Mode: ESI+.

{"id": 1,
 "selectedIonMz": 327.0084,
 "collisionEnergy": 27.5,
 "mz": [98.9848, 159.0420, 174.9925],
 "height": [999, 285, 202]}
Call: Ion formula probably C9H19Cl3O4P+. It comes off at 412 s.

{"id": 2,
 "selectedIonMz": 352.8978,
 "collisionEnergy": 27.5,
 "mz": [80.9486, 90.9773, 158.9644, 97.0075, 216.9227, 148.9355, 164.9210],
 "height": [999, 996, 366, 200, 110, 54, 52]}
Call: Reads as inorganic or metal-containing ion. (p = 0.80). It comes off at 412 s.

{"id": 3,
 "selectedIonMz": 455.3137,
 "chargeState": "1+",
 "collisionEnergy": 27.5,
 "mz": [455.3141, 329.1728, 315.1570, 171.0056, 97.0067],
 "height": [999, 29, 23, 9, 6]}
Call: Ion formula probably C27H44NaO4+. Class: Benzene and substituted derivatives. (p = 0.88). It comes off at 413 s.
Peak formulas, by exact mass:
  m/z 315.1570 C17H24NaO4+
  m/z 329.1728 C18H26NaO4+
  m/z 455.3141 C27H44NaO4+ precursor
Ranked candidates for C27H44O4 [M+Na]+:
  CC(CCCOC(=O)c1ccccc1C(=O)OCCC(C)CC(C)(C)C)CC(C)(C)C (in silico), p=9%
  CC(C)CCCCCCCOC(=O)c1ccccc1C(=O)OCCCCCCC(C)C, p=4%
  2-O-(8-methylnonyl) 1-O-nonyl benzene-1,2-dicarboxylate, CCCCCCCCCOC(=O)c1ccccc1C(=O)OCCCCCCCC(C)C, p=3%
  CCCCCCC(CC)COC(=O)c1ccccc1C(=O)OCC(CC)CCCCC (in silico), p=3%
  other, p=81%

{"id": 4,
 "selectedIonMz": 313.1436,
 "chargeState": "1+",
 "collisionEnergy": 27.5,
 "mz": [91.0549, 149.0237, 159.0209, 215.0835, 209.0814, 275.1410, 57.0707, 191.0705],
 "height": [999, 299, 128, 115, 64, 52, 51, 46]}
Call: [M+H]+ of C19H20O4; probably Benzyl butyl phthalate, CCCCOC(=O)c1ccccc1C(=O)OCc1ccccc1 or a near isomer. Class: Benzene and substituted derivatives. (p = 0.83). It comes off at 412 s.
Peak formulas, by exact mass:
  m/z 57.0707 C4H9+
  m/z 91.0549 C7H7+
  m/z 149.0237 C8H5O3+
  m/z 191.0705 C11H11O3+
  m/z 209.0814 C11H13O4+
Ranked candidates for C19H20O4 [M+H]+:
  Benzyl butyl phthalate, CCCCOC(=O)c1ccccc1C(=O)OCc1ccccc1, p=83%
  other, p=17%

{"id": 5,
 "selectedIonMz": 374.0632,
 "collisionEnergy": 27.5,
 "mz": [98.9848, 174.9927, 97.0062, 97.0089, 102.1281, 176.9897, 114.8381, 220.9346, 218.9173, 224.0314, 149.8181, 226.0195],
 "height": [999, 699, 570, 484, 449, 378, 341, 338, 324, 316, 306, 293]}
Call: Reads as inorganic or metal-containing ion. A better scan would help confirm this. (p = 0.78). It comes off at 418 s.

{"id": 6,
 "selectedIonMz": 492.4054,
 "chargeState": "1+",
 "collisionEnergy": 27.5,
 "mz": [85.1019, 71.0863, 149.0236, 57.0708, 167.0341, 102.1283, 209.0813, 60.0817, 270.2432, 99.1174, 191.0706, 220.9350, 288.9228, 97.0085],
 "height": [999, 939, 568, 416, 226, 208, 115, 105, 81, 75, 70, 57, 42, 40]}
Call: Ion formula probably C30H54NO4+. Class: Benzene and substituted derivatives. (p = 0.72). It comes off at 419 s.
Peak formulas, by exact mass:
  m/z 57.0708 C4H9+
  m/z 71.0863 C5H11+
  m/z 85.1019 C6H13+
  m/z 99.1174 C7H15+
  m/z 149.0236 C8H5O3+
  m/z 167.0341 C8H7O4+
  m/z 191.0706 C11H11O3+
  m/z 209.0813 C11H13O4+
  m/z 270.2432 C16H32NO2+

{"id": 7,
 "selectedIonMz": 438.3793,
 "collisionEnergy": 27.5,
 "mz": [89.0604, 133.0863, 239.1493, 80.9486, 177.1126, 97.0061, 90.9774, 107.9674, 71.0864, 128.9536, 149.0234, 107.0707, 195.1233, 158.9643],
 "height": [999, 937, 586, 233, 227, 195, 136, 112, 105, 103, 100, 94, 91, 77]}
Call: Likely formula C23H48O6 ([M+NH4]+, ion C23H52NO6+). Class: Organooxygen compounds. (p = 0.89). It comes off at 413 s.
Peak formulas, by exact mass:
  m/z 71.0864 C5H11+
  m/z 107.0707 C4H11O3+
  m/z 195.1233 C8H19O5+
  m/z 239.1493 C10H23O6+
Ranked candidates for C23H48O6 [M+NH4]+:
  2-[2-[2-[2-(2-tridecoxyethoxy)ethoxy]ethoxy]ethoxy]ethanol, CCCCCCCCCCCCCOCCOCCOCCOCCOCCO, p=30%
  CCCCCCCCCCCC(C)OCCOCCOCCOCCOCCO (in silico), p=7%
  other, p=63%

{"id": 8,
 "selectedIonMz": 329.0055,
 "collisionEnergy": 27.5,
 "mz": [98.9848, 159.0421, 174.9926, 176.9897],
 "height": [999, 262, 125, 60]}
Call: Ion formula probably C9H19Cl3O4P+. The selected precursor is its M+2 isotope peak. It comes off at 414 s.

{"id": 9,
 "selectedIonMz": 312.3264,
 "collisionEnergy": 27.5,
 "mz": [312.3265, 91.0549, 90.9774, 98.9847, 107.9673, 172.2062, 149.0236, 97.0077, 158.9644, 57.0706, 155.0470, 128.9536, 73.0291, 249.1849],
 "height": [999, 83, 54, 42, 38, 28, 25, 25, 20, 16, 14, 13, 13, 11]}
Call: Ion formula probably C20H42NO+. A better scan would help confirm this. The spectrum may be mixed. It comes off at 417 s.

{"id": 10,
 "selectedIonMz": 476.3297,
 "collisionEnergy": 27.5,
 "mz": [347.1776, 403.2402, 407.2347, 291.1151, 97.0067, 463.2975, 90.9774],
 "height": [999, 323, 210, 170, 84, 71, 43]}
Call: Tentatively bis(2,4-ditert-butylphenyl) hydrogen phosphite, CC(C)(C)c1ccc(OP(O)Oc2ccc(C(C)(C)C)cc2C(C)(C)C)c(C(C)(C)C)c1 (C28H43O3P, [M+NH4]+). Class: Benzene and substituted derivatives. (p = 0.56). It comes off at 420 s.
Peak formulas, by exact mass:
  m/z 291.1151 C16H20O3P+
  m/z 347.1776 C20H28O3P+
  m/z 403.2402 C24H36O3P+
Ranked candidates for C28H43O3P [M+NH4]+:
  bis(2,4-ditert-butylphenyl) hydrogen phosphite, CC(C)(C)c1ccc(OP(O)Oc2ccc(C(C)(C)C)cc2C(C)(C)C)c(C(C)(C)C)c1, p=56%
  other, p=44%

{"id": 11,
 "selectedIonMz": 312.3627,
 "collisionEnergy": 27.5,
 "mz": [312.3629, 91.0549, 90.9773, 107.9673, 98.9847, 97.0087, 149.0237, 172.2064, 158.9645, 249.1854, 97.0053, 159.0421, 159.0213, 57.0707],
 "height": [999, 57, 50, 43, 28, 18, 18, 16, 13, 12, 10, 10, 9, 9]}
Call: Fragments with one fitting formula: 172.2064 C11H26N+, 91.0549 C7H7+, 57.0707 C4H9+. The spectrum may be mixed. It comes off at 415 s.

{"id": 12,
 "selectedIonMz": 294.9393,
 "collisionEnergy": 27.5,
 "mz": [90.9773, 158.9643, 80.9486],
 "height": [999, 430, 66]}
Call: Reads as inorganic or metal-containing ion. (p = 0.80). It comes off at 417 s.

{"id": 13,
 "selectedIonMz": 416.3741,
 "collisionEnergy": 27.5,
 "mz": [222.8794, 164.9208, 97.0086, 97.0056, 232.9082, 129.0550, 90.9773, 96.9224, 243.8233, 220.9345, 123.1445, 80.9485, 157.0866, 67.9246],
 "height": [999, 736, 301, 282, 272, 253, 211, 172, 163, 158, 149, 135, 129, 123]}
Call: Ion formula probably C24H50NO4+. A better scan would help confirm this. Much of the strong signal is not assigned to this ion. It comes off at 415 s.

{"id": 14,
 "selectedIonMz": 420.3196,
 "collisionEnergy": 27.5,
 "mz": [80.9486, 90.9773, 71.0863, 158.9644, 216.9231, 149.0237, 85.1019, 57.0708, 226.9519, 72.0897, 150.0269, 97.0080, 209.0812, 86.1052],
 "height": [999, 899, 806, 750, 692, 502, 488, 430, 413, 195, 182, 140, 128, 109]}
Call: The ion is C26H43O4+. The selected precursor is its M+1 isotope peak. It comes off at 412 s.

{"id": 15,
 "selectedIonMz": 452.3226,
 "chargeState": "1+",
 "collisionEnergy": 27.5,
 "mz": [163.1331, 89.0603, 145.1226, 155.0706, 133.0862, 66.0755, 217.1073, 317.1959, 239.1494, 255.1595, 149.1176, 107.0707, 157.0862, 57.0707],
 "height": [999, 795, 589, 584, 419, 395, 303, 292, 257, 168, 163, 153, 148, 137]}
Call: Likely Bis[2-(2-butoxyethoxy)ethyl] hexandioate, CCCCOCCOCCOC(=O)CCCCC(=O)OCCOCCOCCCC (C22H42O8, [M+NH4]+). (p = 0.71). It comes off at 412 s.
Peak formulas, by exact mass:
  m/z 57.0707 C4H9+ (*CCCC)
  m/z 89.0603 C4H9O2+
  m/z 107.0707 C4H11O3+
  m/z 133.0862 C6H13O3+
  m/z 145.1226 C8H17O2+ (*CCOCCOCCCC)
  m/z 149.1176 C7H17O3+
  m/z 155.0706 C8H11O3+
  m/z 157.0862 C8H13O3+
  m/z 163.1331 C8H19O3+ (*OCCOCCOCCCC)
  m/z 217.1073 C10H17O5+
  m/z 239.1494 C10H23O6+
Ranked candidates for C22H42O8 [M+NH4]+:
  Bis[2-(2-butoxyethoxy)ethyl] hexandioate, CCCCOCCOCCOC(=O)CCCCC(=O)OCCOCCOCCCC, p=71%
  other, p=29%

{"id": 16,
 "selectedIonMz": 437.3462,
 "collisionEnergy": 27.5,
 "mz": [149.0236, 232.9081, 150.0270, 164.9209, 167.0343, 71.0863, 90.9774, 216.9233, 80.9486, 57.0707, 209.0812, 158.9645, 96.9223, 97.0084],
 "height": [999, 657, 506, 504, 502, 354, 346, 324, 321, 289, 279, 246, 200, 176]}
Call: The ion is C26H46NO4+. The selected precursor is its M+1 isotope peak. It comes off at 419 s.

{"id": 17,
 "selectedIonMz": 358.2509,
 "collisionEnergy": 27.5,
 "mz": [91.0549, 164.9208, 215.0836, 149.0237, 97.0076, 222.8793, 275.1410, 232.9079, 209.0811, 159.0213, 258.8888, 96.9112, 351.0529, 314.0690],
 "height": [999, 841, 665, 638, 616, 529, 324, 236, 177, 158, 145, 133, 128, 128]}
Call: Fragments with one fitting formula: 91.0549 C7H7+. The spectrum may be mixed. It comes off at 418 s.

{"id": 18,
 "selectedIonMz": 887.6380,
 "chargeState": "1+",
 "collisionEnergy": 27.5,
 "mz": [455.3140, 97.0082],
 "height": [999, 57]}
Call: Likely formula C27H44O4 ([2M+Na]+, ion C54H88NaO8+). Another ion of the same compound would help confirm this. (p = 0.75). It comes off at 412 s.
Peak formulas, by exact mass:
  m/z 455.3140 C27H44NaO4+

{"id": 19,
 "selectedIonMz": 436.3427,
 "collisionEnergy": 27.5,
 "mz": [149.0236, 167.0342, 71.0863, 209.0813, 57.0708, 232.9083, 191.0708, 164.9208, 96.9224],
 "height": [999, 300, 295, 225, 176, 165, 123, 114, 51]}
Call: [M+NH4]+ of C26H42O4; a weak lead is Diisononyl phthalate, CC(C)CCCCCCOC(=O)c1ccccc1C(=O)OCCCCCCC(C)C or something close to it. Class: Benzene and substituted derivatives. (p = 0.68). It comes off at 416 s.
Peak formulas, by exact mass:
  m/z 57.0708 C4H9+
  m/z 71.0863 C5H11+
  m/z 149.0236 C8H5O3+
  m/z 167.0342 C8H7O4+
  m/z 191.0708 C11H11O3+
  m/z 209.0813 C11H13O4+
Ranked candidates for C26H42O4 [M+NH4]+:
  Diisononyl phthalate, CC(C)CCCCCCOC(=O)c1ccccc1C(=O)OCCCCCCC(C)C, p=27%
  3-O-pentadecyl 1-O-propyl benzene-1,3-dicarboxylate, CCCCCCCCCCCCCCCOC(=O)c1cccc(C(=O)OCCC)c1, p=3%
  Dinonyl phthalate, CCCCCCCCCOC(=O)c1ccccc1C(=O)OCCCCCCCCC, p=3%
  Octyl decyl phthalate, CCCCCCCCCCOC(=O)c1ccccc1C(=O)OCCCCCCCC, p=3%
  other, p=64%

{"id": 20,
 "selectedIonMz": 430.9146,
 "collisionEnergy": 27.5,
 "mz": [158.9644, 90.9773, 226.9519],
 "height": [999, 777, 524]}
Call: Probably not a sample metabolite as such: salt cluster ion, C6H6O12Na7+. (p = 0.84). It comes off at 420 s.

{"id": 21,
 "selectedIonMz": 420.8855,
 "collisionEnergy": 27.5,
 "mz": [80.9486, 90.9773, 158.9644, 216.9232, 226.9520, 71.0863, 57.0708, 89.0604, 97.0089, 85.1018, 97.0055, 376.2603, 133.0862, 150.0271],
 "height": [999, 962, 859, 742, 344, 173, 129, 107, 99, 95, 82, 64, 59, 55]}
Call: Reads as inorganic or metal-containing ion. (p = 0.80). It comes off at 420 s.

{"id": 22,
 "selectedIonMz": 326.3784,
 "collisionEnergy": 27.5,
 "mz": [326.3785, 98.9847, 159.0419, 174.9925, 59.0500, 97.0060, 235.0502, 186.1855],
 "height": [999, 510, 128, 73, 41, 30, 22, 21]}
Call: Ion formula probably C22H48N+. The call may need more than this one scan. It comes off at 417 s.

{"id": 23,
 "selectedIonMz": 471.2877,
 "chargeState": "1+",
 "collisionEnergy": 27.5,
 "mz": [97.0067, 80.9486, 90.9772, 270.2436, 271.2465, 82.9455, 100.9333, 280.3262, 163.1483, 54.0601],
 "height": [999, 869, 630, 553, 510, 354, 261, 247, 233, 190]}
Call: The ion is C27H44KO4+. Another ion of the same compound would help confirm this. Much of the strong signal is not assigned to this ion. It comes off at 411 s.

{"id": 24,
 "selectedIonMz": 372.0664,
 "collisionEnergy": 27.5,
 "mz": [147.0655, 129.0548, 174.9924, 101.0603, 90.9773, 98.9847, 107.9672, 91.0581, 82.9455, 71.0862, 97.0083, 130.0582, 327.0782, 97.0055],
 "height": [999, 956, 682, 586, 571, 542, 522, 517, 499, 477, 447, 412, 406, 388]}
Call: Fragments with one fitting formula: 101.0603 C5H9O2+, 71.0862 C5H11+. The spectrum may be mixed. It comes off at 420 s.

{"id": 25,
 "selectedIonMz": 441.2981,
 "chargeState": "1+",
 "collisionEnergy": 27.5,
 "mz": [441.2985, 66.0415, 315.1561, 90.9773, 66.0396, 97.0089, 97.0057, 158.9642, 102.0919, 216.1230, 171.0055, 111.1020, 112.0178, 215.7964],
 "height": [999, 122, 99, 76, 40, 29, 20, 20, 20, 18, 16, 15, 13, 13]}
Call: The ion is C26H42NaO4+. A better scan would help confirm this. It comes off at 414 s.

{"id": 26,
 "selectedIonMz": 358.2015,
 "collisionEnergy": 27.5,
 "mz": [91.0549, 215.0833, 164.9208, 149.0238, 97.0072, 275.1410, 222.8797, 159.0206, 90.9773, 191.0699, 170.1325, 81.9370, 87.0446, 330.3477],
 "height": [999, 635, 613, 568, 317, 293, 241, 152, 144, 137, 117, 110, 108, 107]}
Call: Ion formula probably C21H28NO4+. A better scan would help confirm this. Much of the strong signal is not assigned to this ion. It comes off at 420 s.

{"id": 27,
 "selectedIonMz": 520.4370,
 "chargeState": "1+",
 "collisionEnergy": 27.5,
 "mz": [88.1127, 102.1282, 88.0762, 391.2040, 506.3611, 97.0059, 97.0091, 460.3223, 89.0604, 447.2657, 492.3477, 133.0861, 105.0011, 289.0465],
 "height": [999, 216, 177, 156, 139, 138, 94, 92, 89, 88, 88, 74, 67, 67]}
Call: Ion formula probably C32H58NO4+. (p = 0.55). It comes off at 409 s.
Peak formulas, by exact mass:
  m/z 88.0762 C4H10NO+
  m/z 88.1127 C5H14N+
  m/z 102.1282 C6H16N+

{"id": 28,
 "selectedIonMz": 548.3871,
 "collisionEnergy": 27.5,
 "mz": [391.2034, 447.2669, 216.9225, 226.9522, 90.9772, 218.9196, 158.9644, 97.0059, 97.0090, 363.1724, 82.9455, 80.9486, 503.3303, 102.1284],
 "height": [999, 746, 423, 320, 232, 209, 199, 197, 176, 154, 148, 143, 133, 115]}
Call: Mass differences fit C2H7N to 503.3303. Fragments with one fitting formula: 102.1284 C6H16N+. It comes off at 410 s.

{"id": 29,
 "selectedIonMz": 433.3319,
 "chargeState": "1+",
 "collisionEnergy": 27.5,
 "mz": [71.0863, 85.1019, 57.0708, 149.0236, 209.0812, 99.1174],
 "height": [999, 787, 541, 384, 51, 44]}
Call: Likely formula C27H44O4 ([M+H]+, ion C27H45O4+). Class: Benzene and substituted derivatives. (p = 0.92). It comes off at 411 s.
Peak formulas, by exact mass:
  m/z 57.0708 C4H9+
  m/z 71.0863 C5H11+
  m/z 85.1019 C6H13+
  m/z 99.1174 C7H15+
  m/z 149.0236 C8H5O3+
  m/z 209.0812 C11H13O4+
Ranked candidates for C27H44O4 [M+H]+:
  CC(C)CCCCCCCOC(=O)c1ccccc1C(=O)OCCCCCCC(C)C, p=14%
  2-O-decyl 1-O-nonyl benzene-1,2-dicarboxylate, CCCCCCCCCCOC(=O)c1ccccc1C(=O)OCCCCCCCCC, p=9%
  other, p=77%

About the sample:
Organism or sample type: Homo sapiens
Acquired on: Thermo Q Exactive Orbitrap
Sample metadata: material: Adipocyte spheroids; treatment: adipogenic differentiation cocktail; time: day 12; method: hexane phase; reversed phase C18; positive mode; extract: hexane phase; strain: TERT-hWA
Title: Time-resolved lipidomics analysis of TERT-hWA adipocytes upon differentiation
